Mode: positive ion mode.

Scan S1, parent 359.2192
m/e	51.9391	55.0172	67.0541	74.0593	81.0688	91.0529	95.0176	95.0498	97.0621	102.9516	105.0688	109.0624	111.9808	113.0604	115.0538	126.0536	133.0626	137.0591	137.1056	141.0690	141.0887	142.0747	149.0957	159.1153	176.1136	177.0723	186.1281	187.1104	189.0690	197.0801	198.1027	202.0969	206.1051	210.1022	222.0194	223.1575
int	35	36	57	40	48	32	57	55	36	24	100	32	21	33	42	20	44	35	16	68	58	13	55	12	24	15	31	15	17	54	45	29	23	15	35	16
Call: Best ion formula, uncertain: C20H32NaO4+. Estimated probability 0.85. It comes off at 1.9 min.
Peaks:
- m/z 202.0969 C11H15NaO2+•
- m/z 197.0801 C10H13O4+
- m/z 149.0957 C10H13O+
- m/z 141.0887 C6H14NaO2+
- m/z 141.0690 C11H9+
- m/z 137.0591 C8H9O2+
- m/z 133.0626 C7H10NaO+
- m/z 115.0538 C9H7+
- m/z 113.0604 C6H9O2+
- m/z 109.0624 C5H10NaO+
- m/z 97.0621 C4H10NaO+
- m/z 95.0498 C6H7O+
- m/z 67.0541 C5H7+
- m/z 55.0172 C3H3O+

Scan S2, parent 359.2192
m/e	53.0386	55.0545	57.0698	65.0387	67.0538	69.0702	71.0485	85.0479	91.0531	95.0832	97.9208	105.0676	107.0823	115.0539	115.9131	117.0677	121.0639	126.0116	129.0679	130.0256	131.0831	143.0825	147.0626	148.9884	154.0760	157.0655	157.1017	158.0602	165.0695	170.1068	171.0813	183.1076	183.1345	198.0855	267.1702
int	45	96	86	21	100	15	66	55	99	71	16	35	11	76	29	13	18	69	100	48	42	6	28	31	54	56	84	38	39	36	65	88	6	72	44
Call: Ion C20H32NaO4+, likely [M+Na]+ of C20H32O4; structure open. Estimated probability 0.85. It comes off at 1.9 min.
Structure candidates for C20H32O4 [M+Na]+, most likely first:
- 45% Prostaglandin A1, CCCCCC(O)C=CC1C=CC(=O)C1CCCCCCC(=O)O
- 7% Prostaglandin F2-alpha 1,11-lactone, CCCCCC(O)C=CC1C2CC(O)C1CC=CCCCC(=O)O2
- 3% 3-dodecyl-4,5-dimethoxycyclohexa-3,5-diene-1,2-dione, CCCCCCCCCCCCC1=C(OC)C(OC)=CC(=O)C1=O
- 45% something else
Peaks:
- m/z 183.1345 C9H20NaO2+
- m/z 165.0695 C13H9+
- m/z 157.1017 C12H13+
- m/z 157.0655 C11H9O+
- m/z 121.0639 C8H9O+
- m/z 115.0539 C9H7+
- m/z 71.0485 C4H7O+
- m/z 69.0702 C5H9+
- m/z 67.0538 C5H7+
- m/z 65.0387 C5H5+
- m/z 57.0698 C4H9+
- m/z 55.0545 C4H7+
- m/z 53.0386 C4H5+

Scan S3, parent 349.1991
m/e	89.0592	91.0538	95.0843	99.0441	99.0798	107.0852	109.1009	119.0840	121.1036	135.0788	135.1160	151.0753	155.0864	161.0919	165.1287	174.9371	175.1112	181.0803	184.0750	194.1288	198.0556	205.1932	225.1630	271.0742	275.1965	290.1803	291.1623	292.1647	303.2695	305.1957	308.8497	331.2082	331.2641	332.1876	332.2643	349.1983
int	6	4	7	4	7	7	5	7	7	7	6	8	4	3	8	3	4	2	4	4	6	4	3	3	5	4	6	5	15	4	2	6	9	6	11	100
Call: Low-mass fragments fit 161.0919 C6H13N2O3+, 135.1160 C10H15+, 109.1009 C8H13+, 107.0852 C8H11+, 99.0441 C5H7O2+, 91.0538 C7H7+, 89.0592 C4H9O2+. Commonly read as 91.0538 (benzyl or tropylium), 89.0592 (polyethylene glycol unit), though other structures fit. It comes off at 1.9 min.

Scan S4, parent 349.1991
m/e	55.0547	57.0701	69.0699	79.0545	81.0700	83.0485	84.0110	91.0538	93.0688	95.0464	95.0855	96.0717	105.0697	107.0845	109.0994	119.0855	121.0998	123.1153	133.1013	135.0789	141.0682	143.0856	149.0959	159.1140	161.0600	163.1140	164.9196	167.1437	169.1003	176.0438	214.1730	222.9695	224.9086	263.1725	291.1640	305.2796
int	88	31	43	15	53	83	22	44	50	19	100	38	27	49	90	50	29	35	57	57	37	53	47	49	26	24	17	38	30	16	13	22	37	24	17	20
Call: Low-mass fragments fit 169.1003 C13H13+, 167.1437 C11H19O+, 143.0856 C11H11+, 133.1013 C10H13+, 119.0855 C9H11+, 105.0697 C8H9+, 95.0855 C7H11+, 91.0538 C7H7+, 81.0700 C6H9+, 79.0545 C6H7+, 69.0699 C5H9+, 57.0701 C4H9+, 55.0547 C4H7+. Commonly read as 91.0538 (benzyl or tropylium), though other structures fit. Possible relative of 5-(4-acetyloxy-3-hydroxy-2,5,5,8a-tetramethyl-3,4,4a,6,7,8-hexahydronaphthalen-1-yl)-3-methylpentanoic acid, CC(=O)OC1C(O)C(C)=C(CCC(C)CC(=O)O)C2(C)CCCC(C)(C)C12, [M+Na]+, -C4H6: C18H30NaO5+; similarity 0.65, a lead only. It comes off at 1.9 min.

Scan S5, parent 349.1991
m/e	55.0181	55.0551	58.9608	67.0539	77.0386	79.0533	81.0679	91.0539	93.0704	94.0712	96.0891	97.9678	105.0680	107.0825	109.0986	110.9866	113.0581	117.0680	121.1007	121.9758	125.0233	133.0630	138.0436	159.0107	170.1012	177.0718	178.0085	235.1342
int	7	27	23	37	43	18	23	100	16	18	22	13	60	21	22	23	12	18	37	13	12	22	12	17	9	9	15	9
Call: Low-mass fragments fit 121.1007 C9H13+, 93.0704 C7H9+, 91.0539 C7H7+, 79.0533 C6H7+, 77.0386 C6H5+, 67.0539 C5H7+, 55.0551 C4H7+, 55.0181 C3H3O+. Commonly read as 91.0539 (benzyl or tropylium), though other structures fit. It comes off at 1.9 min.

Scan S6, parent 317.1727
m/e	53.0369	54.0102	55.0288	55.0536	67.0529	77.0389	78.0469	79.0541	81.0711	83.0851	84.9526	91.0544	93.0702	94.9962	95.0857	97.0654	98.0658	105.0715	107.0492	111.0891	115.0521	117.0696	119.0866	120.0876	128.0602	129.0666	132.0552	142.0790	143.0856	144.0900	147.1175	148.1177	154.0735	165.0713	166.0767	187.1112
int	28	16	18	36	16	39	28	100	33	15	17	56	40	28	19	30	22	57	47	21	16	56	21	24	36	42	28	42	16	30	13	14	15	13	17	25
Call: Best ion formula, uncertain: C17H26NaO4+. Estimated probability 0.83. It comes off at 1.9 min.
Peaks:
- m/z 187.1112 C13H15O+
- m/z 166.0767 C13H10+•
- m/z 147.1175 C11H15+
- m/z 143.0856 C11H11+
- m/z 117.0696 C9H9+
- m/z 107.0492 C7H7O+
- m/z 97.0654 C6H9O+
- m/z 95.0857 C7H11+
- m/z 93.0702 C7H9+
- m/z 91.0544 C7H7+
- m/z 83.0851 C6H11+
- m/z 79.0541 C6H7+
- m/z 78.0469 C6H6+•
- m/z 77.0389 C6H5+
- m/z 55.0536 C4H7+

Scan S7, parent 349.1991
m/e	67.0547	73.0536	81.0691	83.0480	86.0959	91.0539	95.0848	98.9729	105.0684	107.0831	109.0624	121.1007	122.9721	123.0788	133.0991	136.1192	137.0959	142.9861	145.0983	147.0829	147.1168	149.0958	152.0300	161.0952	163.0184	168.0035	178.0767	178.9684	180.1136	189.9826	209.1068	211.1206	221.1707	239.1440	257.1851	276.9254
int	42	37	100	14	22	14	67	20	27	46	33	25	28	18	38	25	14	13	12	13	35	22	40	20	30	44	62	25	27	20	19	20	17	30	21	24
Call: Low-mass fragments fit 147.1168 C11H15+, 121.1007 C9H13+, 95.0848 C7H11+, 91.0539 C7H7+, 86.0959 C5H12N+, 81.0691 C6H9+, 67.0547 C5H7+. Commonly read as 86.0959 (leucine or isoleucine immonium), though other structures fit. It comes off at 1.9 min.

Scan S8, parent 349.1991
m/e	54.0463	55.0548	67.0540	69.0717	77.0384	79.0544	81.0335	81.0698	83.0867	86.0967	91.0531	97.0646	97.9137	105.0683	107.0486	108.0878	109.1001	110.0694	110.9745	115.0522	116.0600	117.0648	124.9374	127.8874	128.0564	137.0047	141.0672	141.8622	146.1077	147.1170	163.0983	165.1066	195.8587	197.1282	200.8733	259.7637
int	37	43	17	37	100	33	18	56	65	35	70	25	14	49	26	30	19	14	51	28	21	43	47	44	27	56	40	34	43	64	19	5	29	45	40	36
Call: Low-mass fragments fit 147.1170 C11H15+, 86.0967 C5H12N+, 81.0698 C6H9+, 79.0544 C6H7+, 77.0384 C6H5+, 67.0540 C5H7+, 55.0548 C4H7+. Commonly read as 86.0967 (leucine or isoleucine immonium), though other structures fit. It comes off at 1.9 min.

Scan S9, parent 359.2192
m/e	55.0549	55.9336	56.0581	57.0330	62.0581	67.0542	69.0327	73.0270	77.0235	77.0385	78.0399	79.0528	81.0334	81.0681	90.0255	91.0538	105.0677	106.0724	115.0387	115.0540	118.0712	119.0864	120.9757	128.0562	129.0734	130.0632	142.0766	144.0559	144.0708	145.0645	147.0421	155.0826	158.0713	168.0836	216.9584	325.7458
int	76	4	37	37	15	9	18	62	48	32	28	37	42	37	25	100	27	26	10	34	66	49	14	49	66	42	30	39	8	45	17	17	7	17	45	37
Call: Best ion formula, uncertain: C20H32NaO4+. Estimated probability 0.88. It comes off at 1.9 min.
Peaks:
- m/z 147.0421 C7H8NaO2+
- m/z 145.0645 C10H9O+
- m/z 144.0559 C10H8O+•
- m/z 119.0864 C9H11+
- m/z 115.0540 C9H7+
- m/z 115.0387 C5H7O3+
- m/z 91.0538 C7H7+
- m/z 81.0334 C5H5O+
- m/z 77.0385 C6H5+
- m/z 77.0235 C2H5O3+
- m/z 69.0327 C4H5O+
- m/z 67.0542 C5H7+
- m/z 57.0330 C3H5O+
- m/z 55.0549 C4H7+

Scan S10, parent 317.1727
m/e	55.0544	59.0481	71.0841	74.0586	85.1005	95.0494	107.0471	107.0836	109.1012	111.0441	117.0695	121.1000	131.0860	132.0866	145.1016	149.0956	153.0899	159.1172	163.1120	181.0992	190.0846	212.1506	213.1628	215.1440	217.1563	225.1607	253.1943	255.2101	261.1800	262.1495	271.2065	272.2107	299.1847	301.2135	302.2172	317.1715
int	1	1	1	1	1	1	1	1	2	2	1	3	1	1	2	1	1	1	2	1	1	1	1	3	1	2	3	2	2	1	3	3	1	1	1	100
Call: Best ion formula, uncertain: C17H26NaO4+. It comes off at 1.9 min.

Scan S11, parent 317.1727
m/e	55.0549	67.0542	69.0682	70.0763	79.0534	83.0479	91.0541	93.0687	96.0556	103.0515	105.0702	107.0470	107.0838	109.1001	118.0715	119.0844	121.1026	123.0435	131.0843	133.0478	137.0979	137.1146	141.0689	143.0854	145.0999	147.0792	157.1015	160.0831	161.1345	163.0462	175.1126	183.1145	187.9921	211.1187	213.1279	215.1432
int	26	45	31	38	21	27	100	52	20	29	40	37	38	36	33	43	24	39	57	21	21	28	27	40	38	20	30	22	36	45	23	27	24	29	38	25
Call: Low-mass fragments fit 143.0854 C11H11+, 141.0689 C11H9+, 105.0702 C8H9+, 91.0541 C7H7+, 79.0534 C6H7+, 67.0542 C5H7+, 55.0549 C4H7+. Commonly read as 91.0541 (benzyl or tropylium), though other structures fit. It comes off at 1.9 min.

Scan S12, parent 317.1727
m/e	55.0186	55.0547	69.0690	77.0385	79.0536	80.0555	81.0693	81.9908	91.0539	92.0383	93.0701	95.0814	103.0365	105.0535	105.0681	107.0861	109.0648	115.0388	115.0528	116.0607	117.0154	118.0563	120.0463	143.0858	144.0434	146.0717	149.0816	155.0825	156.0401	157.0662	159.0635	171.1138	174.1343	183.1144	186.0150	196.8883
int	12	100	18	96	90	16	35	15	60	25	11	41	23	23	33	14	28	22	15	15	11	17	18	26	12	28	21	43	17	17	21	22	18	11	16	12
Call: Best ion formula, uncertain: C17H26NaO4+. Estimated probability 0.85. It comes off at 1.9 min.
Structure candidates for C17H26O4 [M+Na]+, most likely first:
- 24% Embelin, CCCCCCCCCCCC1=C(O)C(=O)C=C(O)C1=O
- 76% something else
Peaks:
- m/z 159.0635 C5H12NaO4+
- m/z 149.0816 C6H13O4+
- m/z 146.0717 C10H10O+•
- m/z 143.0858 C11H11+
- m/z 117.0154 C2H6NaO4+
- m/z 115.0388 C5H7O3+
- m/z 109.0648 C7H9O+
- m/z 107.0861 C8H11+
- m/z 93.0701 C7H9+
- m/z 91.0539 C7H7+
- m/z 81.0693 C6H9+
- m/z 79.0536 C6H7+
- m/z 77.0385 C6H5+
- m/z 69.0690 C5H9+
- m/z 55.0547 C4H7+
- m/z 55.0186 C3H3O+

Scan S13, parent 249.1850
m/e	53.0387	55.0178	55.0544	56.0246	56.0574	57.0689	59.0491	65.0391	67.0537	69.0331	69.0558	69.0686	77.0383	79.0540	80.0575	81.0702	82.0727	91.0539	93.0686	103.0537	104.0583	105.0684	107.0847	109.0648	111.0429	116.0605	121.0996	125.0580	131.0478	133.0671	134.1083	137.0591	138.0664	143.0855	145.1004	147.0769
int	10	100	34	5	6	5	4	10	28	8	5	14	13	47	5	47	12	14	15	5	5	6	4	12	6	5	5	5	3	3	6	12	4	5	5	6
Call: Ion C16H25O2+, likely [M+H]+ of C16H24O2; structure open. Estimated probability 0.82. It comes off at 1.9 min.
Peaks:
- m/z 145.1004 C11H13+
- m/z 137.0591 C8H9O2+
- m/z 109.0648 C7H9O+
- m/z 103.0537 C8H7+
- m/z 91.0539 C7H7+
- m/z 81.0702 C6H9+
- m/z 79.0540 C6H7+
- m/z 77.0383 C6H5+
- m/z 69.0331 C4H5O+
- m/z 67.0537 C5H7+
- m/z 65.0391 C5H5+
- m/z 57.0689 C4H9+
- m/z 55.0544 C4H7+
- m/z 55.0178 C3H3O+
- m/z 53.0387 C4H5+

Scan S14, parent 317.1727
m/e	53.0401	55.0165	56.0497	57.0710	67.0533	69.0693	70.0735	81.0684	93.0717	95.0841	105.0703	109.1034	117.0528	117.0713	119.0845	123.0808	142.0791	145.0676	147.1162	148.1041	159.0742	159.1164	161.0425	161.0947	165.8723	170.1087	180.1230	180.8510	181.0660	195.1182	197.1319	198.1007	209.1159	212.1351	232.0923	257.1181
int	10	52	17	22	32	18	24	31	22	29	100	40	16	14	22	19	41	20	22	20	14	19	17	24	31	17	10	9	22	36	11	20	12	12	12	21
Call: Best ion formula, uncertain: C17H26NaO4+. It comes off at 2.0 min.

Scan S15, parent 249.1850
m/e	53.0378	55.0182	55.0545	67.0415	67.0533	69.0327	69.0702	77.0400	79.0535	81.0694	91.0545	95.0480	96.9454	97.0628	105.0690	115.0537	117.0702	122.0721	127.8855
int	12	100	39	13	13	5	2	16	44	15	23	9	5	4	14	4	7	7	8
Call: Ion C16H25O2+, likely [M+H]+ of C16H24O2; structure open. Estimated probability 0.84. It comes off at 2.0 min.
Peaks:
- m/z 117.0702 C9H9+
- m/z 115.0537 C9H7+
- m/z 105.0690 C8H9+
- m/z 91.0545 C7H7+
- m/z 81.0694 C6H9+
- m/z 79.0535 C6H7+
- m/z 69.0327 C4H5O+
- m/z 67.0533 C5H7+
- m/z 55.0545 C4H7+
- m/z 55.0182 C3H3O+
- m/z 53.0378 C4H5+

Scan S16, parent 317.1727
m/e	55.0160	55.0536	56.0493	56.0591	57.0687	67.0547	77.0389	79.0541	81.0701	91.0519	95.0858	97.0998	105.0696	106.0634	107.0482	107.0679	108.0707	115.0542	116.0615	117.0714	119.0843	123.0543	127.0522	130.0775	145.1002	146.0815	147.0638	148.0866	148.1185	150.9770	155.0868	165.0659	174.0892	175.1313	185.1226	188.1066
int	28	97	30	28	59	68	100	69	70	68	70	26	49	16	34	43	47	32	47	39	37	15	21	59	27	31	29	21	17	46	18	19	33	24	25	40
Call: Best ion formula, uncertain: C17H26NaO4+. Estimated probability 0.85. It comes off at 2.0 min.
Structure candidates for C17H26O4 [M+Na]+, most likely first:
- 24% Embelin, CCCCCCCCCCCC1=C(O)C(=O)C=C(O)C1=O
- 76% something else
Peaks:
- m/z 145.1002 C11H13+
- m/z 130.0775 C10H10+•
- m/z 116.0615 C9H8+•
- m/z 115.0542 C9H7+
- m/z 107.0482 C7H7O+
- m/z 105.0696 C8H9+
- m/z 95.0858 C7H11+
- m/z 81.0701 C6H9+
- m/z 79.0541 C6H7+
- m/z 77.0389 C6H5+
- m/z 67.0547 C5H7+
- m/z 55.0536 C4H7+
- m/z 55.0160 CH4NaO+

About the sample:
Sample origin: Tunicata
Acquired on: 6545 Q-TOF LC/MS
Preparation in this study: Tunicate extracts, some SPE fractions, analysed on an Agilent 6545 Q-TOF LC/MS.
Method: Agilent 6545 Q-TOF LC/MS
Material: tunicate
Project: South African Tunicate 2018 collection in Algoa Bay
